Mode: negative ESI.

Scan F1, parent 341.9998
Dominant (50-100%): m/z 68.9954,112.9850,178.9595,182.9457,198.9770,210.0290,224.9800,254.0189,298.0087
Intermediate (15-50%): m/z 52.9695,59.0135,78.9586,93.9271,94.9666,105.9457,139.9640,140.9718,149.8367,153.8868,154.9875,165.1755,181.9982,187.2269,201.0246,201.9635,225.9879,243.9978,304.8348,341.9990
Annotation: Mass differences fit CO2 to 298.0087. Low-mass fragments fit 59.0135 C2H3O2-. No formula scored well. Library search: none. RT = 572 s CE 35.

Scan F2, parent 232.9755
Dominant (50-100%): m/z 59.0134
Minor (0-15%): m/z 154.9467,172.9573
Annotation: Low-mass fragments fit 59.0134 C2H3O2-. Tentative formulas, best first: C7H5O7S- (score 0.39, explains 61%). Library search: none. RT = 573 s CE 35.

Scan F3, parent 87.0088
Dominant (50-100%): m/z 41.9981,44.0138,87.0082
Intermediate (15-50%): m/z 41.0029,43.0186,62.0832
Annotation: Ion formula C3H3O3-; adduct and structure open. Some main peaks are unassigned, so the spectrum may be mixed. RT = 573 s CE 35.

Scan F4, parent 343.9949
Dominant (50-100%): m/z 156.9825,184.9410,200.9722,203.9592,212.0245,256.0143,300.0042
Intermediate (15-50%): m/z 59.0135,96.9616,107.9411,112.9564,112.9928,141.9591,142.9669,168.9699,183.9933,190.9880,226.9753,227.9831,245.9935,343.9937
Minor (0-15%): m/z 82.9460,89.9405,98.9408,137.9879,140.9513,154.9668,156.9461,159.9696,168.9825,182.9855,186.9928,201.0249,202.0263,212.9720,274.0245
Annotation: Reads as inorganic or metal-containing ion. RT = 573 s CE 35.

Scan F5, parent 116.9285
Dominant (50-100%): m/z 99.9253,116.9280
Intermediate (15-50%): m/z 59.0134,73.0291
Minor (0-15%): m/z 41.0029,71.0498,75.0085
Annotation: No formula scored well. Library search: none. RT = 573 s CE 35.

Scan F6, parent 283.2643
Dominant (50-100%): m/z 59.0134 [C2H3O2-]
Intermediate (15-50%): m/z 201.0247,283.2632 [precursor]
Minor (0-15%): m/z 78.9587,157.0351,202.0260
Annotation: Ion C18H35O2-, likely [M-H]- of C18H36O2; structure open. RT = 574 s CE 35.
Structure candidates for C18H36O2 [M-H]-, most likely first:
stearic acid, CCCCCCCCCCCCCCCCCC(=O)O 21%
Palmityl acetate, CCCCCCCCCCCCCCCCOC(C)=O 7%
none of these 72%

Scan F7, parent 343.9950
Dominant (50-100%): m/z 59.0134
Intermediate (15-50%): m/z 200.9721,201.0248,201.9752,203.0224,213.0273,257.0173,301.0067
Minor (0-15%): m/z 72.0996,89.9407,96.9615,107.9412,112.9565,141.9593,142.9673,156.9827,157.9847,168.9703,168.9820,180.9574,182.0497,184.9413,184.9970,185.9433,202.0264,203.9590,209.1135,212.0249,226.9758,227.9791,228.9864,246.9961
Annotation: Reads as inorganic or metal-containing ion. This scan alone may not settle the call. RT = 574 s CE 35.

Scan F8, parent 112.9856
Dominant (50-100%): m/z 68.9953 [CF3- (loss of CO2)]
Annotation: [M-H]- of C2HF3O2, probably Trifluoroacetic acid, O=C(O)C(F)(F)F. Class: Carboxylic acids and derivatives. RT = 574 s CE 35.
Structure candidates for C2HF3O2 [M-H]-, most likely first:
Trifluoroacetic acid, O=C(O)C(F)(F)F 76%
none of these 24%

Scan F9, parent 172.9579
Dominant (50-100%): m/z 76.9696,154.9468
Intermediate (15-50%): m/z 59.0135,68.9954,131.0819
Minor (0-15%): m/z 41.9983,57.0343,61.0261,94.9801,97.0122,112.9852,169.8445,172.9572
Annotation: Reads as inorganic or metal-containing ion. RT = 574 s CE 35.

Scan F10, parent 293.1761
Dominant (50-100%): m/z 221.1538 [C14H21O2- (loss of C3H4O2)],236.1042 [C13H16O4-•]
Intermediate (15-50%): m/z 71.0136 [C3H3O2-],78.9585,136.0887 [C9H12O-•],192.1154 [C12H16O2-•],193.1591 [C13H21O-],220.1459 [C14H20O2-•]
Minor (0-15%): m/z 61.9241,96.9598,122.9256,131.0822,134.8503,182.8864
Annotation: [M-H]- of C17H26O4; probably CC(C)(C)C1=CC(O)(CCC(=O)O)C=C(C(C)(C)C)C1=O or a near isomer. Class: Prenol lipids. RT = 574 s CE 35.
Structure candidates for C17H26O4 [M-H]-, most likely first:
CC(C)(C)C1=CC(O)(CCC(=O)O)C=C(C(C)(C)C)C1=O 43%
none of these 57%

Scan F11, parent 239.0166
Dominant (50-100%): m/z 74.0066 [C2H4NS-],78.9586,120.0119 [C3H6NO2S-]
Intermediate (15-50%): m/z 59.0134 [C2H3O2-],64.9521 [HS2-]
Minor (0-15%): m/z 54.0194,71.0135,71.9910 [C2H2NS-],86.0243 [C3H4NO2-],89.0242,98.9497,117.9964,128.1155,136.9490,152.9886,160.8921,178.9516,178.9596,196.9783
Annotation: Tentatively Cystine, NC(CSSCC(N)C(=O)O)C(=O)O (C6H12N2O4S2, [M-H]-). Class: Carboxylic acids and derivatives. RT = 575 s CE 35.
Structure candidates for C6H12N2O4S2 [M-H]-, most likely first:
Cystine, NC(CSSCC(N)C(=O)O)C(=O)O 65%
NC(CSSCC(N)C(=O)O)OC=O 4%
none of these 31%

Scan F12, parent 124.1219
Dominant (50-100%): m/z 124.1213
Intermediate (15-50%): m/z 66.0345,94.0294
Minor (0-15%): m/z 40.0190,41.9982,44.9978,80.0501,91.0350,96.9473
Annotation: No formula scored well. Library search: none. RT = 575 s CE 35.

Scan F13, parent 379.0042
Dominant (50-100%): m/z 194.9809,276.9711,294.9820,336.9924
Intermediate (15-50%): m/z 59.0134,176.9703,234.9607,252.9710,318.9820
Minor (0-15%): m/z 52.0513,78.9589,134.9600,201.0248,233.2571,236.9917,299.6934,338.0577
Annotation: Reads as inorganic or metal-containing ion. RT = 575 s CE 35.

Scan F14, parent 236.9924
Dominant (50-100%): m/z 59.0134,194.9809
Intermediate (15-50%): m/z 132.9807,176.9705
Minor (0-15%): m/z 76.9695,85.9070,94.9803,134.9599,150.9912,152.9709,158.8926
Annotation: Reads as inorganic or metal-containing ion. RT = 576 s CE 35.

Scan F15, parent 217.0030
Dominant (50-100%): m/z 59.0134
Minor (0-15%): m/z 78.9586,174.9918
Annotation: Reads as inorganic or metal-containing ion. This scan alone may not settle the call. RT = 576 s CE 35.

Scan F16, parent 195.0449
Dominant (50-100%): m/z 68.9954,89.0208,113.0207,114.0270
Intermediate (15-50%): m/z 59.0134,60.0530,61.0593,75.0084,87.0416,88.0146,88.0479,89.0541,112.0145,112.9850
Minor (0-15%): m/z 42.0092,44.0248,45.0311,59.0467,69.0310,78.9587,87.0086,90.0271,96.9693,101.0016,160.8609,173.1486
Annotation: Low-mass fragments fit 75.0084 C2H3O3-, 59.0134 C2H3O2-. No formula scored well. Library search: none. RT = 576 s CE 35.

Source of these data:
Sample origin: Homo sapiens
Mass spectrometer: Thermo Orbitrap Fusion Lumos Tribrid
Preparation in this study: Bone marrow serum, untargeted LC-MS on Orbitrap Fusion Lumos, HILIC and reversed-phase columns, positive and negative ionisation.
This injection: material: bone marrow serum; treatment: CD19 CAR T cell therapy; time: day 28 after CAR T infusion; clinical group: leukemia, short-term responder to CD19 CAR T therapy; method: HILIC negative
Data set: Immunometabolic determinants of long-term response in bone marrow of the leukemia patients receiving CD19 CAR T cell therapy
